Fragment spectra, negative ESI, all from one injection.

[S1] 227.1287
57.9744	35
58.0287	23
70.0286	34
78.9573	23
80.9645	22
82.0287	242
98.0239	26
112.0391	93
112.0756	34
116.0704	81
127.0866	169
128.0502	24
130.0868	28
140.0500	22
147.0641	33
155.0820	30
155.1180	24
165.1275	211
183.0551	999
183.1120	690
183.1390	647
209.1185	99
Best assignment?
Best ion formula, uncertain: C12H19O4-. Much of the strong signal is not assigned to this ion. The spectrum may be mixed. Retention time: 5.6 min. Collision energy 40.

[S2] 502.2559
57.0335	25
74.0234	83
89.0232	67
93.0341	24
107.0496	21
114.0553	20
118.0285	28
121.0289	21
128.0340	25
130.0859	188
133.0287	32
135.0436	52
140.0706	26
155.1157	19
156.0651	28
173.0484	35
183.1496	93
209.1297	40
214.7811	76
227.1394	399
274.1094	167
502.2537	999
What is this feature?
Best ion formula, uncertain: C26H36N3O7-. Retention time: 5.6 min. Collision energy 40.
Annotated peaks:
57.0335 C3H5O-
74.0234 C2H4NO2-
89.0232 C3H5O3-
93.0341 C6H5O-
107.0496 C7H7O-
114.0553 C5H8NO2-
118.0285 C7H4NO-
121.0289 C7H5O2-
128.0340 C5H6NO3-
130.0859 C6H12NO2-
133.0287 C8H5O2-
135.0436 C8H7O2-
140.0706 C7H10NO2-
156.0651 C7H10NO3-
183.1496 C10H19N2O-
227.1394 C11H19N2O3-
502.2537 C26H36N3O7- (precursor)

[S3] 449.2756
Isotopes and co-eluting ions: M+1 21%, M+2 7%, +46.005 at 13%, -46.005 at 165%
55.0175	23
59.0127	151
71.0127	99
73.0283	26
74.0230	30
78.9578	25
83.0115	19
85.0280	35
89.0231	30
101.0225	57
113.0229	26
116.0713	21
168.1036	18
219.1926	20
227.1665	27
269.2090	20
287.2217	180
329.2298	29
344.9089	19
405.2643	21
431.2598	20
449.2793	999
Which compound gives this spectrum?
Mass differences fit H2O to 431.2598, C6H10O5 to 287.2217, C6H12O6 to 269.2090. By mass alone: 116.0713 C5H10NO2-, 89.0231 C3H5O3-, 74.0230 C2H4NO2-, 73.0283 C3H5O2-, 71.0127 C3H3O2-, 59.0127 C2H3O2-, 55.0175 C3H3O-. Possible markers: 89.0231 (lactate), 74.0230 (glycinate). Candidate ion formulas, none certain: C23H37N4O5-, score 0.12. Retention time: 5.6 min. Collision energy 40.

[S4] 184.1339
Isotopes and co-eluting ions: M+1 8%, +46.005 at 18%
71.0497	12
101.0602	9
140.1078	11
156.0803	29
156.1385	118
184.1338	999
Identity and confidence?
Ion C10H18NO2-, likely [M-H]- of C10H19NO2; structure open. Retention time: 5.6 min. Collision energy 40.
Annotated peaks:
71.0497 C4H7O-
101.0602 C5H9O2-
140.1078 C8H14NO-
156.1385 C9H18NO-
184.1338 C10H18NO2- (precursor)

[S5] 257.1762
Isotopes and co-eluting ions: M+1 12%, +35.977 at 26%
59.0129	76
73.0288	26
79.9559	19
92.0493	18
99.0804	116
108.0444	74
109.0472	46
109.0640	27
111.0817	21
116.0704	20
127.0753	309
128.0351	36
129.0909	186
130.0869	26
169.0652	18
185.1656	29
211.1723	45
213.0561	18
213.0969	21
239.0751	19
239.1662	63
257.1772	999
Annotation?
Candidate ion formulas, none certain: C14H25O4-, score 0.92. If C14H25O4-: fragment formulas: 129.0909 C7H13O2-, 127.0753 C7H11O2-, 111.0817 C7H11O-, 109.0640 C7H9O-, 99.0804 C6H11O-, 73.0288 C3H5O2-, 59.0129 C2H3O2-. Retention time: 5.6 min. Collision energy 40.

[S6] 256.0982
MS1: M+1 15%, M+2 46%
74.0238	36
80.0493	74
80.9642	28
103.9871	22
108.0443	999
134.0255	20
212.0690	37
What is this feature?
Best ion formula, uncertain: C15H14NO3-. Retention time: 5.6 min. Collision energy 40.
Possible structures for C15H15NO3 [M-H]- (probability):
2-ethoxy-N-(2-hydroxyphenyl)benzamide, CCOc1ccccc1C(=O)Nc1ccccc1O (0.12)
something else (0.88)
Annotated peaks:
80.0493 C5H6N-
108.0443 C6H6NO-

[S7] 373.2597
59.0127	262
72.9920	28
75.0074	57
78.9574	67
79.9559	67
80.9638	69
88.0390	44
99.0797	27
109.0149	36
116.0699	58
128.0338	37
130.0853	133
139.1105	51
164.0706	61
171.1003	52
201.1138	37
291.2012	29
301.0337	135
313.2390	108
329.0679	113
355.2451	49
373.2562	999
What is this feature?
Best ion formula, uncertain: C20H37O6-. Retention time: 5.6 min. Collision energy 40.

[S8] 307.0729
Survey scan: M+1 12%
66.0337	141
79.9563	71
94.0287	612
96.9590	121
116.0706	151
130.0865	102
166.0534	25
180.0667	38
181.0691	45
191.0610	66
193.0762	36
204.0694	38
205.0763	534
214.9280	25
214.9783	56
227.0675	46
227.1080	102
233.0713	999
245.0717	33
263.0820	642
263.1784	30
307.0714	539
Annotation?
[M-H]- of C17H12N2O4, probably Flazin, O=C(O)c1cc2c([nH]c3ccccc32)c(-c2ccc(CO)o2)n1. Likely class: Harmala alkaloids. Retention time: 5.6 min. Collision energy 40.
Possible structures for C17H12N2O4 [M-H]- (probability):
Flazin, O=C(O)c1cc2c([nH]c3ccccc32)c(-c2ccc(CO)o2)n1 (0.70)
something else (0.30)
Annotated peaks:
66.0337 C4H4N-
94.0287 C5H4NO-
191.0610 C13H7N2-
205.0763 C14H9N2-
233.0713 C15H9N2O-
263.0820 C16H11N2O2-
307.0714 C17H11N2O4- (precursor)

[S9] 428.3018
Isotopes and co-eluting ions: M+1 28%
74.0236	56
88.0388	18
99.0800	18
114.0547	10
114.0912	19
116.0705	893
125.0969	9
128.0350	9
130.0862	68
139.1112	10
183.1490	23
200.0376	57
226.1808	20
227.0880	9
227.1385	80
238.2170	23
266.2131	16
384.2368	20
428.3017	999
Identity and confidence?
Ion C23H42NO6-, likely [M-H]- of C23H43NO6; structure open. Retention time: 5.6 min. Collision energy 40.
Annotated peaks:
74.0236 C2H4NO2-
116.0705 C5H10NO2-
130.0862 C6H12NO2-
428.3017 C23H42NO6- (precursor)

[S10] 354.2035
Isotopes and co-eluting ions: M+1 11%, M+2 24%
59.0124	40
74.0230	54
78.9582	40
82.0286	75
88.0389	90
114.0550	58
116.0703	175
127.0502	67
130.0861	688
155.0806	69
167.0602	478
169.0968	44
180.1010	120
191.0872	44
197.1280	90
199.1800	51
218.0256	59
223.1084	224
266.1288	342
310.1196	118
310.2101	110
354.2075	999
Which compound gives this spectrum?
Mass differences fit CO2 to 310.2101. By mass alone: 116.0703 C5H10NO2-, 114.0550 C5H8NO2-, 88.0389 C3H6NO2-, 74.0230 C2H4NO2-, 59.0124 C2H3O2-. Candidate ion formulas, none certain: C17H28N3O5-, score 0.46. Retention time: 5.6 min. Collision energy 40.

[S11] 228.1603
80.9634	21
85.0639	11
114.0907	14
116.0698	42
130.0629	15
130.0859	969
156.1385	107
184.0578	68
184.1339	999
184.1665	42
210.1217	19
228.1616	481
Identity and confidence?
Best ion formula, uncertain: C12H22NO3-. The spectrum may be mixed. Retention time: 5.6 min. Collision energy 40.
Annotated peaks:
116.0698 C5H10NO2-
130.0859 C6H12NO2-
156.1385 C9H18NO-
184.1339 C10H18NO2-

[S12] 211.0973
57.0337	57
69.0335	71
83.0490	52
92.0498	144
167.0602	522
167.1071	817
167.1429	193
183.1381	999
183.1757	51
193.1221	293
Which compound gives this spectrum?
Best ion formula, uncertain: C11H15O4-. The spectrum may be mixed. Retention time: 5.6 min. Collision energy 40.

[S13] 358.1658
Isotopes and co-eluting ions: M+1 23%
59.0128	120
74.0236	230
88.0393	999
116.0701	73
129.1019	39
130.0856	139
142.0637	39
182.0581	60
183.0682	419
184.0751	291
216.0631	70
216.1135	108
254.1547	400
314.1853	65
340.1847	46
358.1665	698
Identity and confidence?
Candidate ion formulas, none certain: C20H24NO5-, score 0.90. The first would be C20H25NO5 as [M-H]-. If C20H24NO5-: fragment formulas: 254.1547 C17H20NO-, 216.0631 C12H10NO3-, 184.0751 C12H10NO-, 182.0581 C12H8NO-, 130.0856 C6H12NO2-, 116.0701 C5H10NO2-, 88.0393 C3H6NO2-, 74.0236 C2H4NO2-, 59.0128 C2H3O2-. Retention time: 5.6 min. Collision energy 40.

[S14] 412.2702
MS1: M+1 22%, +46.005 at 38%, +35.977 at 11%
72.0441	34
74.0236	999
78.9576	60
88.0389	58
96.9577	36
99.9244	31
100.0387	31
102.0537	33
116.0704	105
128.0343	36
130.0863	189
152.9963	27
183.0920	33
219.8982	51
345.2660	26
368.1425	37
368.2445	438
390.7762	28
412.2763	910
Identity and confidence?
By mass alone: 116.0704 C5H10NO2-, 88.0389 C3H6NO2-, 74.0236 C2H4NO2-. Possible markers: 74.0236 (glycinate). Retention time: 5.6 min. Collision energy 40.

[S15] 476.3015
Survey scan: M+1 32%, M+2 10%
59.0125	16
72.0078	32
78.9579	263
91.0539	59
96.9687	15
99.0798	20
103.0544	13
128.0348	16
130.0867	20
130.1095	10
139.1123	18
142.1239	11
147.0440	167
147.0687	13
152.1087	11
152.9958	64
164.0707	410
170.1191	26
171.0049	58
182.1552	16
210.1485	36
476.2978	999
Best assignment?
Ion C27H42NO6-, likely [M-H]- of C27H43NO6; structure open. Retention time: 5.6 min. Collision energy 40.
Annotated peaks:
72.0078 C2H2NO2-
91.0539 C7H7-
99.0798 C6H11O-
130.0867 C6H12NO2-
139.1123 C9H15O-
147.0440 C9H7O2-
164.0707 C9H10NO2-
210.1485 C12H20NO2-
476.2978 C27H42NO6- (precursor)

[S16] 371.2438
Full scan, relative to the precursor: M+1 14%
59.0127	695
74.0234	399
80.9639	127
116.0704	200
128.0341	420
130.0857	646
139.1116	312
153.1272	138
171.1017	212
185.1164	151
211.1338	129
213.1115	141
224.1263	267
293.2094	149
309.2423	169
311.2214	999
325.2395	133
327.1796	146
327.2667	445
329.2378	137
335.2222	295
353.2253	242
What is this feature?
Mass differences fit 2 H2O to 335.2222, C2H4O2 to 311.2214. By mass alone: 128.0341 C5H6NO3-, 116.0704 C5H10NO2-, 74.0234 C2H4NO2-, 59.0127 C2H3O2-. Possible markers: 74.0234 (glycinate). Candidate ion formulas, none certain: C21H31N4O2-, score 0.17. Retention time: 5.6 min. Collision energy 40.

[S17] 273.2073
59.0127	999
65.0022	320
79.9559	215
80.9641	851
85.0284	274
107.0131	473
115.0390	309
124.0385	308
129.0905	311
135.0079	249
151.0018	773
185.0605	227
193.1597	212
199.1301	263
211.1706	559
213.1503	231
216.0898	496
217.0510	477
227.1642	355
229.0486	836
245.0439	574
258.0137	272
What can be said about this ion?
Mass differences fit C2H6O to 227.1642. By mass alone: 115.0390 C5H7O3-, 85.0284 C4H5O2-, 59.0127 C2H3O2-. The spectrum may be mixed. Retention time: 5.6 min. Collision energy 40.

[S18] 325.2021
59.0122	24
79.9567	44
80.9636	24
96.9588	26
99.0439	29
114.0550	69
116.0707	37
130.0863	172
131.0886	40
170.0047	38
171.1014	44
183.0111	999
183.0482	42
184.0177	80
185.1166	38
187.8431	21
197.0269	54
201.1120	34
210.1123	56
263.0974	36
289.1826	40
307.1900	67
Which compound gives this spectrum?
Best ion formula, uncertain: C18H29O5-. The spectrum may be mixed. Retention time: 5.6 min. Collision energy 40.

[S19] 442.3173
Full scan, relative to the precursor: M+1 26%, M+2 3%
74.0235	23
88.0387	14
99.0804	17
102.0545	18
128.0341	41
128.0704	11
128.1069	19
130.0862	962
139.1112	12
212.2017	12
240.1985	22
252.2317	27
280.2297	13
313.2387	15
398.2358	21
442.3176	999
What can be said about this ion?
Best ion formula, uncertain: C24H44NO6-. Retention time: 5.6 min. Collision energy 40.
Annotated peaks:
128.0341 C5H6NO3-
130.0862 C6H12NO2-
442.3176 C24H44NO6- (precursor)

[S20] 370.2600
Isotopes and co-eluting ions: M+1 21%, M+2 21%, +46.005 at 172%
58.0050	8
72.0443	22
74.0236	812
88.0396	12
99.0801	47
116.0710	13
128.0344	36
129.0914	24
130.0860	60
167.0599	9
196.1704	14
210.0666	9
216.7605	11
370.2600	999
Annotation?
Best ion formula, uncertain: C20H36NO5-. Retention time: 5.6 min. Collision energy 40.
Annotated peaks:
74.0236 C2H4NO2-
99.0801 C6H11O-
128.0344 C5H6NO3-
130.0860 C6H12NO2-
370.2600 C20H36NO5- (precursor)

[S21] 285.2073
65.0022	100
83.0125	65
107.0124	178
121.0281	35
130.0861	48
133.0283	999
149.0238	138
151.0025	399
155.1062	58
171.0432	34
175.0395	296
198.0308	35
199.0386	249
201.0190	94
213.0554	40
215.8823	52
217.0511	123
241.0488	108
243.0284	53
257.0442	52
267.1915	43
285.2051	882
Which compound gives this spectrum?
Composition C16H29O4-; not identified further. The spectrum may be mixed. Retention time: 5.6 min. Collision energy 40.

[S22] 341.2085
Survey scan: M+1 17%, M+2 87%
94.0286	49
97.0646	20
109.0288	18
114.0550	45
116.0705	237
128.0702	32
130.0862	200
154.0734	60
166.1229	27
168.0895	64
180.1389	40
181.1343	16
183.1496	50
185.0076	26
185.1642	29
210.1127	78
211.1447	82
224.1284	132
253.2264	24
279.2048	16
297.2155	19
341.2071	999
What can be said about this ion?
By mass alone: 116.0705 C5H10NO2-, 114.0550 C5H8NO2-. Candidate ion formulas, none certain: C17H29N2O5-, score 0.45. Retention time: 5.6 min. Collision energy 40.
